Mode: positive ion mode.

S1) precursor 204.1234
85.0288 [999](C4H5O2+) 85.0665 [54] 85.0820 [46] 86.0331 [41] 94.9940 [40] 96.0425 [41] 102.0917 [47](C5H12NO+) 113.0075 [35] 129.0774 [260] 143.0196 [47] 144.1007 [519] 145.0560 [106] 185.0235 [49] 187.0802 [41] 204.1222 [122](C9H18NO4+ precursor)
Best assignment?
Ion formula C9H18NO4+; adduct and structure open. This scan alone may not settle the call. Confidence 0.98. Observed at 19 s.

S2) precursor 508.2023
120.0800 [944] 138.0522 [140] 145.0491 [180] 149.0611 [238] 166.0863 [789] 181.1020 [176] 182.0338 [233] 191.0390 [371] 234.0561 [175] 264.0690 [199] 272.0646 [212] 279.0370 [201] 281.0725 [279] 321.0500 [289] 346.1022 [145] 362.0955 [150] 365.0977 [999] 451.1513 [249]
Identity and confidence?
Fragments with one fitting formula: 120.0800 C8H10N+. Often a marker: 120.0800 (phenylalanine immonium); isomers are possible. No formula scored well. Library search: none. Observed at 32 s.

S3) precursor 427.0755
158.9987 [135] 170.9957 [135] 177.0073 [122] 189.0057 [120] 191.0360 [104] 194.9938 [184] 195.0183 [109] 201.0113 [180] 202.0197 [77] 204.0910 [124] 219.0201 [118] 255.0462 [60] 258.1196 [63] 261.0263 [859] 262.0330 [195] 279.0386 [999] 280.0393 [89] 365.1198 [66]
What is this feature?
Formula candidates: C19H20N2NaO4S2+ (score 0.11, explains 97%). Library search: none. Observed at 38 s.

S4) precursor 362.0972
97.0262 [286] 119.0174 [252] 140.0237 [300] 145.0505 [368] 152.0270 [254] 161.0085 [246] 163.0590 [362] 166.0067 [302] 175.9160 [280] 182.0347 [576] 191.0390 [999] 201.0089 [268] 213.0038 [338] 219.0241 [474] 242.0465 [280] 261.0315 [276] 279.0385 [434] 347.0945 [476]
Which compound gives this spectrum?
Losses from the precursor: C6H12O6 to 182.0347. No formula scored well. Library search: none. Observed at 54 s.

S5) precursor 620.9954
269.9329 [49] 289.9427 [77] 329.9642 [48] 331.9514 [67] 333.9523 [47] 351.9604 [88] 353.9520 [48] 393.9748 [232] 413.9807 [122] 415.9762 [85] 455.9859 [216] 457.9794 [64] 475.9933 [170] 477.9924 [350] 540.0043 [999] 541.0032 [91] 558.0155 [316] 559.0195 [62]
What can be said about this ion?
Likely inorganic or metal-containing ion. Confidence 0.80. Observed at 188 s.

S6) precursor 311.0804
80.0518 [23] 92.0499 [49](C6H6N+ (*c1ccc(N)cc1)) 108.0448 [385](C6H6NO+) 126.0643 [33] 127.0484 [47] 141.0530 [65] 154.0606 [150](C6H8N3O2+ (*Nc1cc(OC)nc(OC)n1)) 155.0685 [72] 156.0107 [248](C6H6NO2S+ (*S(=O)(=O)c1ccc(N)cc1)) 156.0764 [999](C6H10N3O2+ (*Nc1cc(OC)nc(OC)n1)) 157.0799 [64] 173.0576 [147](C9H7N3O+•) 218.0234 [105](C6H8N3O4S+ (*S(=O)(=O)Nc1cc(OC)nc(OC)n1)) 230.0800 [91] 236.0330 [23] 245.1044 [112](C12H13N4O2+) 246.1068 [28] 311.0815 [144](C12H15N4O4S+ precursor)
Which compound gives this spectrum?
[M+H]+ of C12H14N4O4S, probably Sulfadimethoxine, COc1cc(NS(=O)(=O)c2ccc(N)cc2)nc(OC)n1. Confidence 0.78. Observed at 233 s.
Ranked candidates for C12H14N4O4S [M+H]+: Sulfadimethoxine, COc1cc(NS(=O)(=O)c2ccc(N)cc2)nc(OC)n1 (0.78); sulphamoprine, COc1cc(OC)nc(NS(=O)(=O)c2ccc(N)cc2)n1 (0.09); Sulfadoxine, COc1ncnc(NS(=O)(=O)c2ccc(N)cc2)c1OC (0.05); something else (0.08)

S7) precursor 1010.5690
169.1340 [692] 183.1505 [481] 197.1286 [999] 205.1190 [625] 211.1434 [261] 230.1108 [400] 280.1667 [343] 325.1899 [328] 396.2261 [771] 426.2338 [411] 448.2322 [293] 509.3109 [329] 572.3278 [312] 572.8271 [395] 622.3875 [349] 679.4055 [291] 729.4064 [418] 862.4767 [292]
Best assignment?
Fragments with one fitting formula: 169.1340 C9H17N2O+. No formula scored well. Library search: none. Observed at 275 s.

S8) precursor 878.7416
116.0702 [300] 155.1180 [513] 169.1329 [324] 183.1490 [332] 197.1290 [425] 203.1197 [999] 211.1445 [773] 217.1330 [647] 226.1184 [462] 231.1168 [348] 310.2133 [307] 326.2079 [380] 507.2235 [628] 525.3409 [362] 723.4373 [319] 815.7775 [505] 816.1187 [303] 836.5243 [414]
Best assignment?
Fragments with one fitting formula: 155.1180 C8H15N2O+, 116.0702 C5H10NO2+. No formula scored well. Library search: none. Observed at 287 s.

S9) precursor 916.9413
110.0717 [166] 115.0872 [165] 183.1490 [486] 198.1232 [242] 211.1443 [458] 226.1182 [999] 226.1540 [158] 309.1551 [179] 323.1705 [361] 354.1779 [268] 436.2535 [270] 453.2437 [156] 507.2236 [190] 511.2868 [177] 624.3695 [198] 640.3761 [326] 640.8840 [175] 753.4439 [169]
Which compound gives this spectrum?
Fragments with one fitting formula: 115.0872 C5H11N2O+. No formula scored well. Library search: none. Observed at 303 s.

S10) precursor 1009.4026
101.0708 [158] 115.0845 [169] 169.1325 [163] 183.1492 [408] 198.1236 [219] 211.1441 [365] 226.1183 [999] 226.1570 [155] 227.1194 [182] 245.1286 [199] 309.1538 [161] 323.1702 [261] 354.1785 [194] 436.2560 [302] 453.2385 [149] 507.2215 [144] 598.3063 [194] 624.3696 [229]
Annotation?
Fragments with one fitting formula: 101.0708 C4H9N2O+. No formula scored well. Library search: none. Observed at 308 s.

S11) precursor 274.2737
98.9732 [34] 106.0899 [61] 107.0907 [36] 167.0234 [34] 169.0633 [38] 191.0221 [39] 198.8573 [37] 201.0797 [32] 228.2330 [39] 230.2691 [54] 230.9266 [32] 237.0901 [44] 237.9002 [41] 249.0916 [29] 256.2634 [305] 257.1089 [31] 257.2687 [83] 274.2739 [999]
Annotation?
Best ion formula, uncertain: C16H36NO2+. Observed at 319 s.

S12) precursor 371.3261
161.1346 [69] 167.0218 [109] 174.9711 [68] 182.9235 [65] 183.0361 [72] 202.9317 [56] 211.2069 [85] 218.9476 [72] 226.9109 [53] 239.1656 [74] 243.9458 [64] 247.9324 [55] 252.9559 [75] 259.1208 [55] 268.2645 [999](C17H34NO+) 269.2657 [139] 276.9875 [68] 319.1721 [66]
Annotation?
Best ion formula, uncertain: C21H43N2O3+. Confidence 0.56. Observed at 352 s.

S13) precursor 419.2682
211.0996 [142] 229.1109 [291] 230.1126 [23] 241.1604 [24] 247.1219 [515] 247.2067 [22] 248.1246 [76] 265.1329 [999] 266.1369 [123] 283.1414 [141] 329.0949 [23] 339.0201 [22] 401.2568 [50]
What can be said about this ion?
Formula candidates: C19H39N4O4S+ (score 0.10, explains 65%). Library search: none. Observed at 367 s.

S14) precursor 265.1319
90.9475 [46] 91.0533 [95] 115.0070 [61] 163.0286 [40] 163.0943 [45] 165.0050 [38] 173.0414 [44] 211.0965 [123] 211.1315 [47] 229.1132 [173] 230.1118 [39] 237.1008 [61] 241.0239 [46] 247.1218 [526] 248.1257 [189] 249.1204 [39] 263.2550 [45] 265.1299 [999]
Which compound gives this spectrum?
Losses from the precursor: H2O to 247.1218, C2H4 to 237.1008. No formula scored well. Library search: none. Observed at 369 s.

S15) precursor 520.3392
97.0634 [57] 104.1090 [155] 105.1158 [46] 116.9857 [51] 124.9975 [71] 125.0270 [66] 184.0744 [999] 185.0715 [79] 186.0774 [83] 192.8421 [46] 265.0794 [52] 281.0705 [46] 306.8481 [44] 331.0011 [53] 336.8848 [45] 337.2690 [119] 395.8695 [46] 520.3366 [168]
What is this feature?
Ion formula C26H51NO7P+; adduct and structure open. Observed at 381 s.

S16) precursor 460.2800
176.9918 [302](C3H7NaO5P+) 178.0116 [30] 190.9635 [41] 192.9569 [33] 194.9990 [68] 228.9770 [68] 284.2883 [49] 326.9619 [41] 337.2743 [58] 399.2245 [48] 400.2363 [32] 415.1892 [37] 417.2363 [999](C19H39NaO6P+) 418.2423 [154] 419.2519 [33] 433.2023 [37] 451.2169 [62] 452.2206 [35]
Which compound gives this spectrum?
Tentatively the lipid LPE O-16:1 (C21H44NO6P, [M+Na]+). Confidence 0.51. Observed at 399 s.

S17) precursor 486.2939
136.9484 [48] 176.9905 [254] 195.0046 [62] 228.9810 [53] 290.9284 [38] 292.3009 [71](C20H38N+) 308.2026 [37] 363.2854 [64](C21H40NaO3+) 389.0262 [42] 425.2473 [56] 431.9029 [37] 442.2016 [41] 443.2534 [999](C21H41NaO6P+) 444.2531 [189] 445.2601 [55] 459.2170 [69] 477.2322 [78] 486.2898 [84](C23H46NNaO6P+ precursor)
Identity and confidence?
Tentatively the lipid LPE O-18:2 (C23H46NO6P, [M+Na]+). This scan alone may not settle the call. Confidence 0.55. Observed at 409 s.

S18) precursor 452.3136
110.9723 [34] 155.0125 [36] 185.0376 [28] 280.3005 [999](C19H38N+) 281.3010 [167] 294.1446 [28] 298.3112 [185](C19H40NO+) 299.3120 [76] 316.8460 [32] 329.3332 [31] 332.0807 [42] 343.0842 [28] 355.3731 [36] 378.2750 [65](C19H41NO4P+) 417.0324 [29] 434.3096 [30] 447.2137 [27] 452.3172 [102](C22H47NO6P+ precursor)
Which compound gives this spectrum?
Best ion formula, uncertain: C22H47NO6P+. This scan alone may not settle the call. Confidence 0.78. Observed at 412 s.

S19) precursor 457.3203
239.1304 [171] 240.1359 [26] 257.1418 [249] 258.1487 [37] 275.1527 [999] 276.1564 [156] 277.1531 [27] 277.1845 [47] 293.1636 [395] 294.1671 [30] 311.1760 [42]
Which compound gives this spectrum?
Formula candidates: C24H46N2O4P+ (score 0.11, explains 76%). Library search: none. Observed at 418 s.

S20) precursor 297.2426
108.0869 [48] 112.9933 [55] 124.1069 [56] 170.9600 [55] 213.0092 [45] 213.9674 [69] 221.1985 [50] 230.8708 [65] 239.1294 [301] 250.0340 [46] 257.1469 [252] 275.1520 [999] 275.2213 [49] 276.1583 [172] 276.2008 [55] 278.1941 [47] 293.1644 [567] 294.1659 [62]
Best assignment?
Best ion formula, uncertain: C18H33O3+. This scan alone may not settle the call. Some main peaks are unassigned, so the spectrum may be mixed. Observed at 424 s.

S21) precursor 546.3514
91.0581 [55] 104.1068 [241](C5H14NO+) 109.1001 [48] 146.9810 [245](C2H5NaO4P+) 167.0184 [55] 184.0735 [67] 207.9971 [48](C3H8NNaO6P+) 299.1295 [68] 341.3046 [182](C21H41O3+) 342.3066 [93] 443.2456 [100] 461.2625 [150](C21H43NaO7P+) 487.2773 [999](C23H45NaO7P+) 488.2813 [218] 506.3568 [78] 529.1989 [72] 532.7049 [47] 546.3569 [94](C26H54NNaO7P+ precursor)
Best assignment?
Tentatively the lipid LPC 18:0 (C26H54NO7P, [M+Na]+). Confidence 0.51. Observed at 430 s.

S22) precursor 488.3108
145.9967 [95](C2H6NNaO3P+) 149.0017 [65] 176.9930 [560](C3H7NaO5P+) 190.9642 [74] 217.0486 [61] 262.0286 [59] 270.9195 [55] 283.1610 [61] 294.3072 [72] 312.3306 [115] 337.1103 [57] 365.3007 [58](C21H42NaO3+) 373.1357 [57] 427.2513 [165] 444.2545 [67] 445.2671 [999](C21H43NaO6P+) 446.2704 [428] 478.2621 [68]
What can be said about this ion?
Tentatively the lipid LPE O-18:1 (C23H48NO6P, [M+Na]+). This scan alone may not settle the call. Confidence 0.61. Observed at 437 s.

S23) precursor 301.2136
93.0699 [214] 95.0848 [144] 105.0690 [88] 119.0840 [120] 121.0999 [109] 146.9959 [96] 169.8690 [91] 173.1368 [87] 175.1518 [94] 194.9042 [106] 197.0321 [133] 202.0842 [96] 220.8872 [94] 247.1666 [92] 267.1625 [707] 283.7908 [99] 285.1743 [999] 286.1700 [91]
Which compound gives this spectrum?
Best ion formula, uncertain: C18H30NaO2+. This scan alone may not settle the call. Some main peaks are unassigned, so the spectrum may be mixed. Observed at 463 s.

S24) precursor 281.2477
81.0698 [357](C6H9+) 91.0561 [424] 93.0715 [354] 95.0856 [805](C7H11+) 97.0663 [264] 105.0730 [480] 107.0861 [362](C8H11+) 109.1019 [815](C8H13+) 119.0855 [695](C9H11+) 121.1018 [694](C9H13+) 123.1200 [311] 133.1012 [999](C10H13+) 135.1180 [408] 147.1190 [566] 149.1331 [225](C11H17+) 161.1312 [690] 175.1491 [384] 245.2286 [310]
Identity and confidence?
Ion formula C18H33O2+; adduct and structure open. This scan alone may not settle the call. Confidence 0.98. Observed at 485 s.

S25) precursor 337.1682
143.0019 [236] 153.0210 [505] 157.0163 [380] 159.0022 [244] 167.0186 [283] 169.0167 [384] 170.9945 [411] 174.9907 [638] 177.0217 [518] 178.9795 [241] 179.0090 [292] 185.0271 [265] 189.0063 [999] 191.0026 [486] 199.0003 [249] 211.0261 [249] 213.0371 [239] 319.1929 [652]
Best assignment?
Likely metal adduct ion. This scan alone may not settle the call. Confidence 0.60. Observed at 487 s.

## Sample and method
Species: Homo sapiens
MS platform: maXis
Study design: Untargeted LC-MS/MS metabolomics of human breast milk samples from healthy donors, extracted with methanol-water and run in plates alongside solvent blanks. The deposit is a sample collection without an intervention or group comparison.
This injection: method: positive ESI, C18 RP-UPLC, maXis Impact, 5 uL injection; clinical group: healthy; material: breast milk; extract: methanol-water (4:1)
Tags: breast milk, GNPS, SEED CMI
